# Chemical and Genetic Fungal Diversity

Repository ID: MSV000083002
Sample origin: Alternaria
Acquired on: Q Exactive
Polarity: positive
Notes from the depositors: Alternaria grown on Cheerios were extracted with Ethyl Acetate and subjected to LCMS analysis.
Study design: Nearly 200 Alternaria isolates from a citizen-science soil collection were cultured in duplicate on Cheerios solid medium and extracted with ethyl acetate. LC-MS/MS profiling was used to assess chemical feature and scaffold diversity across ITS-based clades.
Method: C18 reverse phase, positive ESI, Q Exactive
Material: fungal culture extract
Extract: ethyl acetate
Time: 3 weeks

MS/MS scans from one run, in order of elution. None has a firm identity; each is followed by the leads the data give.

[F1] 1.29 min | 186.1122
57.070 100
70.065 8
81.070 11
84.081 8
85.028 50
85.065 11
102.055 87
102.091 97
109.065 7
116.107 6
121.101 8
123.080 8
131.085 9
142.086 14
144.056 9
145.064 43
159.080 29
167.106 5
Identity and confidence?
C9H16NO3+; most likely C9H15NO3 as [M+H]+. No structure assigned.
Possible structures for C9H15NO3 [M+H]+ (probability): 0.07 CC(=O)CC(=O)NC(=O)CC(C)C (in silico); 0.06 2-methyl-N-(3-oxobutanoyl)butanamide, CCC(C)C(=O)NC(=O)CC(C)=O; 0.04 N-(3-oxobutanoyl)pentanamide, CCCCC(=O)NC(=O)CC(C)=O; 0.83 not listed
Fragment ions: 142.086 C7H12NO2+; 123.080 C8H11O+; 116.107 C6H14NO+; 109.065 C7H9O+; 102.091 C5H12NO+; 102.055 C4H8NO2+; 85.065 C5H9O+; 85.028 C4H5O2+; 84.081 C5H10N+; 81.070 C6H9+; 70.065 C4H8N+; 57.070 C4H9+

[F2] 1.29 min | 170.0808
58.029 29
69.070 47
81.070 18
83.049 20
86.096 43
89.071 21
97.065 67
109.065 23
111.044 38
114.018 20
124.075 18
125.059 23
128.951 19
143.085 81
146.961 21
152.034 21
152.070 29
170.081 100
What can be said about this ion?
C8H12NO3+; most likely C8H11NO3 as [M+H]+. No structure assigned.
Fragment ions: 170.081 C8H12NO3+ (precursor); 152.070 C8H10NO2+; 125.059 C7H9O2+; 124.075 C7H10NO+; 114.018 C4H4NO3+; 111.044 C6H7O2+; 109.065 C7H9O+; 97.065 C6H9O+; 86.096 C5H12N+; 83.049 C5H7O+; 81.070 C6H9+; 69.070 C5H9+; 58.029 C2H4NO+

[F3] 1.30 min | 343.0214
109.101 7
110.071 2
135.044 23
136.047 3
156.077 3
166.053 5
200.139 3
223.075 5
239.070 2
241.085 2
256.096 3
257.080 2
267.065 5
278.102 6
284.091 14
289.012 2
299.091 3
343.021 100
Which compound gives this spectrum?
Best ion formula, uncertain: C12H14Cl2N2NaO4+. This ion alone may not settle the call.
